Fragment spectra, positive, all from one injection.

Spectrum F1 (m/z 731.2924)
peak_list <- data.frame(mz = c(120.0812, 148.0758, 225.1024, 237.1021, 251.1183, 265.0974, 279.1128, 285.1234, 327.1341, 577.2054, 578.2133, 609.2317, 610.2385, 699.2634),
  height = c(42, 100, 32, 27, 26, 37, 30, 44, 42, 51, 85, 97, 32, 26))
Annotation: Small ions: 148.0758 C9H10NO+, 120.0812 C8H10N+. Possible markers: 120.0812 (phenylalanine immonium). Energy setting: 27.5.

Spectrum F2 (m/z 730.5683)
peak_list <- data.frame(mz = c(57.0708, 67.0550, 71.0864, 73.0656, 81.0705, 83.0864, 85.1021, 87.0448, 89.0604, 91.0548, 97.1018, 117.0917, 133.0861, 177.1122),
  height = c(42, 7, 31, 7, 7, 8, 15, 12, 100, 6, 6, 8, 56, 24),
  ann = c("C4H9+", "C5H7+", "C5H11+", "C4H9O+", "C6H9+", "C6H11+", "C6H13+", "C4H7O2+", "C4H9O2+", "C7H7+", "C7H13+", "C6H13O2+", "C6H13O3+", "C8H17O4+"))
Annotation: [M+NH4]+ of C37H76O12; a weak lead is CCCCCCCCCCCCCCCOCCOCCOCCOCCOCCOCCOCCOCCOCCOCCOCCO or something close to it. Energy setting: 27.5.
Chance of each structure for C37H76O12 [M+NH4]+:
- 0.32 CCCCCCCCCCCCCCCOCCOCCOCCOCCOCCOCCOCCOCCOCCOCCOCCO
- 0.68 something else

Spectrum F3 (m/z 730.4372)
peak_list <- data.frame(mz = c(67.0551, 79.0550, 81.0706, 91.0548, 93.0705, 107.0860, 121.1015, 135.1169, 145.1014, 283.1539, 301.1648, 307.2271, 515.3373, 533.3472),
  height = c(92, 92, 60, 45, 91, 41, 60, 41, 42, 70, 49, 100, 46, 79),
  ann = c("C5H7+", "C6H7+", "C6H9+", "C7H7+", "C7H9+", "C8H11+", "C9H13+", "C10H15+", "C11H13+", "C15H23O5+", "C15H25O6+", "C19H31O3+", NA, "C31H49O7+ (loss of C6H15NO6)"))
Annotation: Ion C37H64NO13+, likely [M+NH4]+ of C37H60O13; structure open. Energy setting: 27.5.

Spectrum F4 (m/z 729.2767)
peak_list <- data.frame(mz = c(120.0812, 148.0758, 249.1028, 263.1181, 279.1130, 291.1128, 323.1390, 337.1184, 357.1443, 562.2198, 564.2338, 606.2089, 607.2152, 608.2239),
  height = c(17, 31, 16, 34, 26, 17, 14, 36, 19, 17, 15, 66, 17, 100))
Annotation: Small ions: 120.0812 C8H10N+. Possible markers: 120.0812 (phenylalanine immonium). Tentative formulas, best first: C38H41N4O11+, score 0.23. Energy setting: 27.5.

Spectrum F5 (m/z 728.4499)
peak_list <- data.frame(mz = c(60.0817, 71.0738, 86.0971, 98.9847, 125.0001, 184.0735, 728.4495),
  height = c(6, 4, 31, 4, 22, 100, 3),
  ann = c("C3H10N+", NA, "C5H12N+", NA, "C2H6O4P+", "C5H15NO4P+", "precursor"))
Annotation: Tentatively the lipid PS 32:4 (C38H66NO10P, [M+H]+). Energy setting: 27.5.

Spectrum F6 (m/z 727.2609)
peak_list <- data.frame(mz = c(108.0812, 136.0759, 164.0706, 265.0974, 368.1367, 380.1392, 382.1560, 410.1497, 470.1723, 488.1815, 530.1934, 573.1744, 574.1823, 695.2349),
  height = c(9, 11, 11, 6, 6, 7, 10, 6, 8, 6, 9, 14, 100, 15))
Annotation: Neutral losses: CH4O to 695.2349. Small ions: 136.0759 C8H10NO+, 108.0812 C7H10N+. Tentative formulas, best first: C38H39N4O11+, score 0.08. Energy setting: 27.5.

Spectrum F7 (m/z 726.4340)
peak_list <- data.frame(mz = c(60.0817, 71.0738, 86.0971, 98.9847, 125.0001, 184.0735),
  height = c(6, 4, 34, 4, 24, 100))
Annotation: Tentative formulas, best first: C38H65NO10P+, score 0.73; C43H61NNaO7+, score 0.15. If right, neutral C38H64NO10P, [M+H]+. Assuming C38H65NO10P+: main product ions: 184.0735 C5H15NO4P+, 125.0001 C2H6O4P+, 86.0971 C5H12N+, 60.0817 C3H10N+. Energy setting: 27.5.

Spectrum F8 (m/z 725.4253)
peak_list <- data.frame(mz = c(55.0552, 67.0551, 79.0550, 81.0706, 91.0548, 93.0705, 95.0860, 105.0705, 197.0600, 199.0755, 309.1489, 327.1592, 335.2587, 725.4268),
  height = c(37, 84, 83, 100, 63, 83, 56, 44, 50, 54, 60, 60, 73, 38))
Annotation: Small ions: 105.0705 C8H9+, 95.0860 C7H11+, 93.0705 C7H9+, 91.0548 C7H7+. Possible markers: 91.0548 (benzyl or tropylium). Energy setting: 27.5.

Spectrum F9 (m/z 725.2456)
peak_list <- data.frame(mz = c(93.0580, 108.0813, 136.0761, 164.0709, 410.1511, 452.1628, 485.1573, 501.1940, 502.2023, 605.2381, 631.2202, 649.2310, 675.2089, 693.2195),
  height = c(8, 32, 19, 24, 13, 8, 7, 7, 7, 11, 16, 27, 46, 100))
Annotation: Neutral losses: CH4O to 693.2195. Small ions: 136.0761 C8H10NO+, 108.0813 C7H10N+. Possible markers: 136.0761 (tyrosine immonium). Energy setting: 27.5.

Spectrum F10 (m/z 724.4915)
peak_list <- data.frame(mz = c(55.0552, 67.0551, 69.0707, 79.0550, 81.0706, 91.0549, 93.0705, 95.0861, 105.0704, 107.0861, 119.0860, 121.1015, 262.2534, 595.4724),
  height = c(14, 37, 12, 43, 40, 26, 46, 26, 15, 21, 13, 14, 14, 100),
  ann = c("C4H7+", "C5H7+", "C5H9+", "C6H7+", "C6H9+", "C7H7+", "C7H9+", "C7H11+", "C8H9+", "C8H11+", "C9H11+", "C9H13+", "C18H32N+", NA))
Annotation: Tentative composition C40H71NO8P+. Energy setting: 27.5.

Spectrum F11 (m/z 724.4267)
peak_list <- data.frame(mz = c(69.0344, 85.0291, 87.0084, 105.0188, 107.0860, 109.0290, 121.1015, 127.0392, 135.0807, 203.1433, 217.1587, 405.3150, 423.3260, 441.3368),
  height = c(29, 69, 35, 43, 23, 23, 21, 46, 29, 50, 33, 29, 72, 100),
  ann = c("C4H5O+", "C4H5O2+", "C3H3O3+", "C3H5O4+", "C8H11+", "C6H5O2+", "C9H13+", "C6H7O3+", "C9H11O+", "C14H19O+", "C15H21O+", "C29H41O+", "C29H43O2+", "C29H45O3+"))
Annotation: Tentative composition C38H62NO12+. Energy setting: 27.5.

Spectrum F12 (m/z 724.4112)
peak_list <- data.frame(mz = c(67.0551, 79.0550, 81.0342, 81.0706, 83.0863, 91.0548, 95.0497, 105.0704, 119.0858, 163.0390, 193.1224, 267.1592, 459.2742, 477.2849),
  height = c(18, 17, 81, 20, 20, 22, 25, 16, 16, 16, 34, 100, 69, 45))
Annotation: Small ions: 119.0858 C9H11+, 105.0704 C8H9+, 95.0497 C6H7O+, 91.0548 C7H7+, 81.0706 C6H9+, 81.0342 C5H5O+. Possible markers: 91.0548 (benzyl or tropylium). Energy setting: 27.5.

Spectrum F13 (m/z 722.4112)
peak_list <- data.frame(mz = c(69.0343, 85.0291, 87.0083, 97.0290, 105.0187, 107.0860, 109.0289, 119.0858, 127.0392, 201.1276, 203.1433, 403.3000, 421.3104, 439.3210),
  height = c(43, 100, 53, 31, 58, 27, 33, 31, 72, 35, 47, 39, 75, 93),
  ann = c("C4H5O+", "C4H5O2+", "C3H3O3+", "C5H5O2+", "C3H5O4+", "C8H11+", "C6H5O2+", "C9H11+", "C6H7O3+", "C14H17O+", "C14H19O+", "C29H39O+", "C29H41O2+", "C29H43O3+"))
Annotation: Tentative composition C38H60NO12+. Energy setting: 27.5.

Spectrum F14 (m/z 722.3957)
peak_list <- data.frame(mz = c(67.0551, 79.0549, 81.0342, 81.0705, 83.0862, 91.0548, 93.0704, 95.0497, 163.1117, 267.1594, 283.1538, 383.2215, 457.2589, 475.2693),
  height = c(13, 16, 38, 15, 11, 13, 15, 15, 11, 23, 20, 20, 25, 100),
  ann = c("C5H7+", "C6H7+", "C5H5O+", "C6H9+", "C6H11+", "C7H7+", "C7H9+", "C6H7O+", "C11H15O+", "C15H23O4+", "C15H23O5+", "C24H31O4+", NA, NA))
Annotation: Tentative composition C34H60NO15+. Energy setting: 27.5.

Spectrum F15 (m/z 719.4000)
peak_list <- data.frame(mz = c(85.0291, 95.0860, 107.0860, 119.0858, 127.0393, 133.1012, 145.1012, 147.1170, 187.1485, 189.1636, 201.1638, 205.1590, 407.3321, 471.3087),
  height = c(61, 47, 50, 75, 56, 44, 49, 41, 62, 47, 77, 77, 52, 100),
  ann = c("C4H5O2+", "C7H11+", "C8H11+", "C9H11+", "C6H7O3+", "C10H13+", "C11H13+", "C11H15+", "C14H19+", "C14H21+", "C15H21+", "C14H21O+", "C29H43O+", NA))
Annotation: Ion formula C39H59O12+; adduct and structure open. Energy setting: 27.5.

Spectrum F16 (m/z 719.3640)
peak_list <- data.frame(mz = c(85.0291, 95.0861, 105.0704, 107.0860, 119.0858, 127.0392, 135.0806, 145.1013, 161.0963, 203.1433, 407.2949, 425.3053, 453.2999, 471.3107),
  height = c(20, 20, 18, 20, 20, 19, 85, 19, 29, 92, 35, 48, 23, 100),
  ann = c("C4H5O2+", "C7H11+", "C8H9+", "C8H11+", "C9H11+", "C6H7O3+", "C9H11O+", "C11H13+", "C11H13O+", "C14H19O+", "C28H39O2+", "C28H41O3+", "C29H41O4+", "C29H43O5+"))
Annotation: Tentative composition C38H55O13+. Energy setting: 27.5.

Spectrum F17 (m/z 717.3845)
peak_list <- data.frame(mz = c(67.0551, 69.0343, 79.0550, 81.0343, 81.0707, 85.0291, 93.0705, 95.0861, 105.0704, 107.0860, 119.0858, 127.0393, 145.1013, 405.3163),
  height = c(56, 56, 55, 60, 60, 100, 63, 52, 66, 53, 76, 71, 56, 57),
  ann = c("C5H7+", "C4H5O+", "C6H7+", "C5H5O+", "C6H9+", "C4H5O2+", "C7H9+", "C7H11+", "C8H9+", "C8H11+", "C9H11+", "C6H7O3+", "C11H13+", "C29H41O+"))
Annotation: Tentative composition C39H57O12+. Energy setting: 27.5.

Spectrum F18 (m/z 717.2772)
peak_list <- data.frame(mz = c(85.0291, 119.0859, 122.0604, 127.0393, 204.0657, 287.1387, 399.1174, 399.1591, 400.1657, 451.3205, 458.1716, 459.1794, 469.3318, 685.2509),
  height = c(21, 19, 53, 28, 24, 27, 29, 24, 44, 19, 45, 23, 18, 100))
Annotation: Neutral losses: CH4O to 685.2509. Small ions: 127.0393 C6H7O3+, 122.0604 C7H8NO+, 119.0859 C9H11+, 85.0291 C4H5O2+. Energy setting: 27.5.

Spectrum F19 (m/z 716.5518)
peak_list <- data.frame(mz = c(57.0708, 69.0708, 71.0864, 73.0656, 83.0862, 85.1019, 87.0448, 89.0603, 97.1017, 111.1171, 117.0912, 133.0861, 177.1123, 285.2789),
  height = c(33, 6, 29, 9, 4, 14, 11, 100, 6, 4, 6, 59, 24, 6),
  ann = c("C4H9+", "C5H9+", "C5H11+", "C4H9O+", "C6H11+", "C6H13+", "C4H7O2+", "C4H9O2+", "C7H13+", "C8H15+", "C6H13O2+", "C6H13O3+", "C8H17O4+", "C18H37O2+"))
Annotation: [M+NH4]+ of C36H74O12; a weak lead is CCCCCCCCCCCCCCOCCOCCOCCOCCOCCOCCOCCOCCOCCOCCOCCO or something close to it. Class: Organooxygen compounds. Energy setting: 27.5.
Chance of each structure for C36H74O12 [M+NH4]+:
- 0.56 CCCCCCCCCCCCCCOCCOCCOCCOCCOCCOCCOCCOCCOCCOCCOCCO
- 0.44 something else

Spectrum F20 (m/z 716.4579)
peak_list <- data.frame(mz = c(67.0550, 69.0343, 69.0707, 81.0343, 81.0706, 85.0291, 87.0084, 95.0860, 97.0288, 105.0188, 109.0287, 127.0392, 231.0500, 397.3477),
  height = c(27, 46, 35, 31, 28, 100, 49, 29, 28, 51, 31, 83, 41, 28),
  ann = c("C5H7+", "C4H5O+", "C5H9+", "C5H5O+", "C6H9+", "C4H5O2+", "C3H3O3+", "C7H11+", "C5H5O2+", "C3H5O4+", "C6H5O2+", "C6H7O3+", "C9H11O7+", "C28H45O+"))
Annotation: Tentative composition C37H66NO12+. Energy setting: 27.5.

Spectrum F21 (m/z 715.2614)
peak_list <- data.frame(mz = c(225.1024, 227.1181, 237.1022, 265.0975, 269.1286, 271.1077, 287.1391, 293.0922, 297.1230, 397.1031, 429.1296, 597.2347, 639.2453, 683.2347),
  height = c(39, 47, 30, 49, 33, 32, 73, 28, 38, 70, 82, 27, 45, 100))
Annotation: Tentative formulas, best first: C37H39N4O11+, score 0.14. Energy setting: 27.5.

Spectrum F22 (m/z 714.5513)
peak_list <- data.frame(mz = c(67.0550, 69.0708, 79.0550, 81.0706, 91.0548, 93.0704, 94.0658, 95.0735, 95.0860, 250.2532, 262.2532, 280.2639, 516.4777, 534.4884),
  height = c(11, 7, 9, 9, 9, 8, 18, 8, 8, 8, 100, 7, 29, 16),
  ann = c("C5H7+", "C5H9+", "C6H7+", "C6H9+", "C7H7+", "C7H9+", "C6H8N+", NA, "C7H11+", "C17H32N+", "C18H32N+", "C18H34NO+", "C34H62NO2+ (loss of C6H14O7)", "C34H64NO3+ (loss of C6H12O6)"))
Annotation: Tentatively the lipid HexCer 34:2;O3 (C40H75NO9, [M+H]+). Energy setting: 27.5.

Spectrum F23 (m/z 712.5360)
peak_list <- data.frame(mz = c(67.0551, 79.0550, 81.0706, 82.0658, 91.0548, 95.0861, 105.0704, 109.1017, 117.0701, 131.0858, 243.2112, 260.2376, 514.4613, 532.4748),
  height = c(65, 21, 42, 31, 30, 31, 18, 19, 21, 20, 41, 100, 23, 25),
  ann = c("C5H7+", "C6H7+", "C6H9+", "C5H8N+", "C7H7+", "C7H11+", "C8H9+", "C8H13+", "C9H9+", "C10H11+", "C18H27+", "C18H30N+", NA, "C34H62NO3+ (loss of C6H12O6)"))
Annotation: Tentatively the lipid HexCer 34:3;O3 (C40H73NO9, [M+H]+). Energy setting: 27.5.

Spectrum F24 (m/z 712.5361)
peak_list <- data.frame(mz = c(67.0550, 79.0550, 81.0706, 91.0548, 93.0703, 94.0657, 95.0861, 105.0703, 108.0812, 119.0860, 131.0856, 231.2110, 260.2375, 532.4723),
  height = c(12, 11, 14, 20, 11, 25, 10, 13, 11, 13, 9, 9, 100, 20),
  ann = c("C5H7+", "C6H7+", "C6H9+", "C7H7+", "C7H9+", "C6H8N+", "C7H11+", "C8H9+", "C7H10N+", "C9H11+", "C10H11+", "C17H27+", "C18H30N+", "C34H62NO3+ (loss of C6H12O6)"))
Annotation: Tentatively the lipid HexCer 34:3;O3 (C40H73NO9, [M+H]+). Energy setting: 27.5.

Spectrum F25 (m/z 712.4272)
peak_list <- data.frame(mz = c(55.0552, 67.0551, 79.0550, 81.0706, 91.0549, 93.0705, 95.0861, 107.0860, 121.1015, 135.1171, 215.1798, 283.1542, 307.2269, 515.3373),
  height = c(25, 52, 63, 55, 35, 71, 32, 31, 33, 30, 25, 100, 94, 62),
  ann = c("C4H7+", "C5H7+", "C6H7+", "C6H9+", "C7H7+", "C7H9+", "C7H11+", "C8H11+", "C9H13+", "C10H15+", "C16H23+", "C15H23O5+", "C19H31O3+", "C31H47O6+ (loss of C6H15NO6)"))
Annotation: Ion C37H62NO12+, likely [M+NH4]+ of C37H58O12; structure open. Energy setting: 27.5.

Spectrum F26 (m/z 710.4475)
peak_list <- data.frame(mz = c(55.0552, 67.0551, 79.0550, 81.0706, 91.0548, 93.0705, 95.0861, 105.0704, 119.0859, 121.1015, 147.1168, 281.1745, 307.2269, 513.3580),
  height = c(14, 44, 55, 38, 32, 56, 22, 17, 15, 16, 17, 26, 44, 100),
  ann = c("C4H7+", "C5H7+", "C6H7+", "C6H9+", "C7H7+", "C7H9+", "C7H11+", "C8H9+", "C9H11+", "C9H13+", "C11H15+", "C16H25O4+", "C19H31O3+", "C32H49O5+ (loss of C6H15NO6)"))
Annotation: Ion C38H64NO11+, likely [M+NH4]+ of C38H60O11; structure open. Energy setting: 27.5.

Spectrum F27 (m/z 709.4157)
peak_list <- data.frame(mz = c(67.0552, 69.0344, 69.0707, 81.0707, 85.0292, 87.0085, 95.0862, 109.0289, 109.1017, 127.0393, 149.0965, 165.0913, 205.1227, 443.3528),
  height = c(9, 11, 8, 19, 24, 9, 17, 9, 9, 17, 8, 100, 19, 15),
  ann = c("C5H7+", "C4H5O+", "C5H9+", "C6H9+", "C4H5O2+", "C3H3O3+", "C7H11+", "C6H5O2+", "C8H13+", "C6H7O3+", "C10H13O+", "C10H13O2+", "C13H17O2+", "C29H47O3+"))
Annotation: Ion C38H61O12+, likely [M+H]+ of C38H60O12; structure open. Energy setting: 27.5.
Chance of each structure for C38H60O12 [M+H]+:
- 0.13 Cc1c(C)c2c(c(C)c1O)CCC(C)(CCCC(C)CCCC(C)CCCC(C)C(=O)OC1OC(COC(=O)CC(=O)O)C(O)C(O)C1O)O2 (in silico)
- 0.87 something else

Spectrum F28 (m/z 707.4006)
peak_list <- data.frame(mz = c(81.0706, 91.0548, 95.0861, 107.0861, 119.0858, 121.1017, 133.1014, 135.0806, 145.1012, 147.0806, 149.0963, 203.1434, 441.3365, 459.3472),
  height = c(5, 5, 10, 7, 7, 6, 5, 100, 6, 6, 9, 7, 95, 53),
  ann = c("C6H9+", "C7H7+", "C7H11+", "C8H11+", "C9H11+", "C9H13+", "C10H13+", "C9H11O+", "C11H13+", "C10H11O+", "C10H13O+", "C14H19O+", "C29H45O3+", "C29H47O4+"))
Annotation: Ion C38H59O12+, likely [M+H]+ of C38H58O12; structure open. Energy setting: 27.5.

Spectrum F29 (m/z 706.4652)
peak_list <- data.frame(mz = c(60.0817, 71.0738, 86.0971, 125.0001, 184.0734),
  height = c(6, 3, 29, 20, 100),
  ann = c("C3H10N+", NA, "C5H12N+", "C2H6O4P+", "C5H15NO4P+"))
Annotation: Ion formula C36H69NO10P+; adduct and structure open. Class: Glycerophospholipids. Energy setting: 27.5.

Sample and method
Source given for the study: Perilla frutescens
Instrument: Q Exactive
Dataset: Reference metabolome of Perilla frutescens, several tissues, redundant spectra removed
